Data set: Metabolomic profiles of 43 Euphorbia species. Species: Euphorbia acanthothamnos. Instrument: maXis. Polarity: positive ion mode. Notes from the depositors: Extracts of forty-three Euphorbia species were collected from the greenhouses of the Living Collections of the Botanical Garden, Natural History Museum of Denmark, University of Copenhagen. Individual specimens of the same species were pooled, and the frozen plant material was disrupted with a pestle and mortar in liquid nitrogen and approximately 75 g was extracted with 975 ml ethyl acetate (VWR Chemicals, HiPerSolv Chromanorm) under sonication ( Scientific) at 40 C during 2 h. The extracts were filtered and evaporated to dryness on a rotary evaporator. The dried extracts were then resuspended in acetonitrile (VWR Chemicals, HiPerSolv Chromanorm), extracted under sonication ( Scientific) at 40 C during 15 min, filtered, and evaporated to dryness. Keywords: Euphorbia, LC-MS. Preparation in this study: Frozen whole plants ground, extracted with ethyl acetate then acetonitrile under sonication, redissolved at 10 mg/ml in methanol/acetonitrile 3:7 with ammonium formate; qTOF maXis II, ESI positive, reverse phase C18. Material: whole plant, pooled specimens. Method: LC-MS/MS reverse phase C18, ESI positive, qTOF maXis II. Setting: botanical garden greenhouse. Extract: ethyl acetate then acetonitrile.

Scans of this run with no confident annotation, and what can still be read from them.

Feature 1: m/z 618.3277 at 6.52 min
313.1785 999 C20H25O3+
295.1679 822 C20H23O2+
271.1677 525 C18H23O2+
435.2124 468
267.1745 367
285.1853 348
453.2239 260 C27H33O6+
417.2046 165
105.0325 130 C7H5O+
253.1602 127
296.1755 123 C20H24O2+•
314.1817 117
229.1234 115
401.2352 92 C17H37O10+
253.1227 88
277.1558 86 C20H21O+
331.1868 85 C20H27O4+
383.2207 84 C24H31O4+
211.1112 83 C15H15O+
191.1066 82
225.1245 82
243.1710 81
255.1330 57
123.0792 54 C8H11O+
268.1768 54
272.1718 52
436.2157 51
173.0943 50 C12H13O+
Call: Likely formula C33H44O10 ([M+NH4]+, ion C33H48NO10+). (p = 0.88)

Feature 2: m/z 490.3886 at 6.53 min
490.3865 999 precursor
473.3607 957 C30H49O4+ (NH3 lost)
437.3417 824
409.3430 726 C29H45O+ (CH7NO3 lost)
455.3496 611 C30H47O3+ (H2O + NH3 lost)
203.1793 289
205.1577 226 C14H21O+
427.3572 210
189.1624 207 C14H21+
438.3440 201
474.3621 187
249.1851 171
410.3466 165
207.1748 163
177.1624 123 C13H21+
456.3544 83
425.3413 75
191.1787 74 C14H23+
391.3384 73
149.1306 72 C11H17+
135.1147 55
223.1670 54 C14H23O2+
109.1030 51
133.1022 45
419.3279 45 C30H43O+ (H9NO3 lost)
428.3596 43
219.1724 41 C15H23O+
313.1827 39
Call: Likely formula C30H48O4 ([M+NH4]+, ion C30H52NO4+). This scan alone may not settle the call. (p = 0.92)

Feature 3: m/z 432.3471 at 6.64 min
415.3188 999 C27H43O3+ (NH3 lost)
397.3096 523
416.3214 215
398.3132 118
432.3434 55 precursor
379.2964 52 C27H39O+ (2 H2O + NH3 lost)
184.0718 49
273.2175 27
173.1345 27
119.0841 26
255.2101 24
159.1162 22
380.3020 20
227.1814 17
175.1455 17
187.1476 14
85.0639 11
415.2110 11
161.1321 10
Call: Best ion formula, uncertain: C27H46NO3+. Another ion of the same compound would help confirm this. (p = 0.76)

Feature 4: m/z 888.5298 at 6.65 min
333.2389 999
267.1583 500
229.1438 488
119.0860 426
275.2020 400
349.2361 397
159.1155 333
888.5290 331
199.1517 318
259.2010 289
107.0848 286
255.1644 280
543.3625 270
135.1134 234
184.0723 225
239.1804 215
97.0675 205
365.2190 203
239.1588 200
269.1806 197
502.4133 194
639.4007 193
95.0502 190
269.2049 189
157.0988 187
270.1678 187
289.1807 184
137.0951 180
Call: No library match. Formula: undetermined. Low-mass fragments fit 159.1155 C12H15+, 137.0951 C9H13O+, 107.0848 C8H11+.

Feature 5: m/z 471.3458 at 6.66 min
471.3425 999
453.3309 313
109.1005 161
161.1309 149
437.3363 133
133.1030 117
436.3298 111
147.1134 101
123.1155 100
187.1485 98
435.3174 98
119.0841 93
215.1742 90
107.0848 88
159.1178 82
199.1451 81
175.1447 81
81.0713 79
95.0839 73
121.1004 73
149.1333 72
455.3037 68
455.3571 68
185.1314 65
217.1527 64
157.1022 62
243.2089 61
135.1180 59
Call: Ion formula C30H47O4+; adduct and structure open.

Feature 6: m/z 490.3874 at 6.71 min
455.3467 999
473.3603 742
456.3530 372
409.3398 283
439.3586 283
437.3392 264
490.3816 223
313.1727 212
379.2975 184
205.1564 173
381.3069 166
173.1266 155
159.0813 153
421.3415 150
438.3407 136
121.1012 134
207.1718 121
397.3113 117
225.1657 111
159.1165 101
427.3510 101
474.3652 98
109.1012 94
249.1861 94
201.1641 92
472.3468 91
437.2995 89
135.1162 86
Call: Ion formula C30H52NO4+; adduct and structure open. This scan alone may not settle the call.

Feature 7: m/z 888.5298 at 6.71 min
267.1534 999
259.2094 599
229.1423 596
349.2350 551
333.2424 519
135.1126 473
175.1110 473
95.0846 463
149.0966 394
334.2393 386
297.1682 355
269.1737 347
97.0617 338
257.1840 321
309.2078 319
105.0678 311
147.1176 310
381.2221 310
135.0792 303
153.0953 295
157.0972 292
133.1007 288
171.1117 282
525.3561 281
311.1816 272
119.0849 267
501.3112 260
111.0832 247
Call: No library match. Formula: undetermined. Low-mass fragments fit 171.1117 C8H15N2O2+, 133.1007 C10H13+, 119.0849 C9H11+, 95.0846 C7H11+.

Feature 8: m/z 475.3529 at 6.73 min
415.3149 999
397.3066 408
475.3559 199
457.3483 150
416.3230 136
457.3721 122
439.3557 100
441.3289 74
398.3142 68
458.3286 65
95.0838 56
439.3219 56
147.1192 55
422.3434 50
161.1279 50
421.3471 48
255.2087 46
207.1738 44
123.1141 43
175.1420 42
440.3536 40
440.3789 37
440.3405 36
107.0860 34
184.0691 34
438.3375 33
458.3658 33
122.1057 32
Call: Best ion formula, uncertain: C28H47N2O4+. Much of the strong signal is not assigned to this ion.

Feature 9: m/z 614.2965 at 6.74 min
537.2451 999 C31H37O8+ (C2H7NO2 lost)
105.0322 799 C7H5O+
295.1660 795 C20H23O2+
267.1722 532 C19H23O+
313.1772 523 C20H25O3+
477.2242 374 C29H33O6+
285.1818 371 C19H25O2+
189.0910 281
311.1265 273 C19H19O4+
355.1871 256 C22H27O4+
199.0733 198 C13H11O2+
538.2453 198
417.2036 188 C27H29O4+
217.0843 136 C13H13O3+
161.0944 125 C11H13O+
373.1995 123 C22H29O5+
331.1853 106
371.1447 101
268.1751 96
249.1614 94 C19H21+
277.1576 88 C20H21O+
173.0938 85
495.2430 81
296.1726 79
123.0786 78
225.1264 77 C16H17O+
213.1244 76
171.0763 72
Call: Best ion formula, uncertain: C33H44NO10+. This spectrum alone may not be enough to confirm it. (p = 0.55)

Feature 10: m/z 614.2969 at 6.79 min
537.2459 999 C31H37O8+ (C2H7NO2 lost)
295.1675 752 C20H23O2+
105.0332 691 C7H5O+
267.1732 474 C19H23O+
313.1787 468 C20H25O3+
285.1837 396 C19H25O2+
477.2255 363 C29H33O6+
355.1891 281 C22H27O4+
189.0907 250 C12H13O2+
311.1270 250 C19H19O4+
538.2483 217
199.0755 166
417.2031 139 C27H29O4+
161.0946 125 C11H13O+
373.1986 123 C22H29O5+
217.0852 102 C13H13O3+
296.1736 98
123.0797 97 C8H11O+
173.0956 94 C12H13O+
277.1576 94 C20H21O+
171.0783 92
495.2342 86 C29H35O7+
331.1913 85
371.1477 79 C21H23O6+
614.2963 75 precursor
239.1782 74 C18H23+
249.1625 72 C19H21+
211.1100 67 C15H15O+
Call: Likely formula C33H40O10 ([M+NH4]+, ion C33H44NO10+). (p = 0.84)

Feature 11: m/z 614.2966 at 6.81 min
105.0331 999 C7H5O+
295.1678 916 C20H23O2+
537.2454 916 C31H37O8+ (C2H7NO2 lost)
313.1783 643 C20H25O3+
267.1730 611 C19H23O+
285.1833 483 C19H25O2+
477.2240 389 C29H33O6+
189.0903 366 C12H13O2+
355.1888 325 C22H27O4+
311.1252 309 C19H19O4+
199.0742 255 C13H11O2+
538.2487 198
171.0779 160
161.0952 156 C11H13O+
217.0850 142 C13H13O3+
373.1958 141
173.0959 134 C12H13O+
417.2040 133 C27H29O4+
277.1577 130 C20H21O+
123.0789 128 C8H11O+
296.1699 127
371.1461 125 C21H23O6+
331.1888 122 C20H27O4+
239.1410 106 C17H19O+
239.1777 103 C18H23+
495.2337 101 C29H35O7+
211.1110 87 C15H15O+
225.1269 85 C16H17O+
Call: Likely formula C33H40O10 ([M+NH4]+, ion C33H44NO10+). (p = 0.84)

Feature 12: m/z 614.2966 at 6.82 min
537.2476 999
105.0333 934 C7H5O+
295.1679 834 C20H23O2+
313.1793 569 C23H23N+•
267.1734 483 C19H23O+
285.1832 433 C19H25O2+
477.2241 350 C29H33O6+
355.1888 348 C22H27O4+
199.0733 271 C13H11O2+
189.0895 268 C12H13O2+
311.1252 265 C19H19O4+
538.2499 175
417.2053 169
173.0961 139
161.0958 137 C11H13O+
171.0786 126 C12H11O+
217.0857 124
373.2006 120 C25H27NO2+•
123.0792 115 C8H11O+
331.1913 99
296.1697 98
249.1632 98 C19H21+
239.1784 88 C18H23+
239.1417 88 C17H19O+
277.1561 88 C20H21O+
495.2364 87 C29H35O7+
435.2152 83 C27H31O5+
371.1468 83 C21H23O6+
Call: Ion formula C33H44NO10+; adduct and structure open. (p = 0.92)

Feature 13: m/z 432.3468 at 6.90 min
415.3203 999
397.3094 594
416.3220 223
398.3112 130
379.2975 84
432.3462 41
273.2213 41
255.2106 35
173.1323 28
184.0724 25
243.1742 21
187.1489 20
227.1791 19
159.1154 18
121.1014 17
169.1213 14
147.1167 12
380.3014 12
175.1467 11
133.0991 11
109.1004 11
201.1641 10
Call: Ion formula C27H46NO3+; adduct and structure open. Another ion of the same compound would help confirm this.

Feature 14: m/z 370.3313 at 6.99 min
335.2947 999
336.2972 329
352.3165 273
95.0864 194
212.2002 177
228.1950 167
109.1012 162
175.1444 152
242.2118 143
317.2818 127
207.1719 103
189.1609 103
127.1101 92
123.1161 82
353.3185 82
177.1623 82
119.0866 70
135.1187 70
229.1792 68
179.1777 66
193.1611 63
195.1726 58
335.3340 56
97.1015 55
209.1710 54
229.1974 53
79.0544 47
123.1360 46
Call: Ion formula C22H44NO3+; adduct and structure open. This scan alone may not settle the call.

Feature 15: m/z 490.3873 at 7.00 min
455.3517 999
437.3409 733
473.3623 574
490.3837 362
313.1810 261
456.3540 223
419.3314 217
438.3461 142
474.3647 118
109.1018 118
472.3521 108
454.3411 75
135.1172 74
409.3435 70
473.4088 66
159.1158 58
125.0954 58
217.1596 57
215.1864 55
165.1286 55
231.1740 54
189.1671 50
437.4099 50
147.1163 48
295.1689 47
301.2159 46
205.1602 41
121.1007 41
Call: Ion formula C30H52NO4+; adduct and structure open. This scan alone may not settle the call.
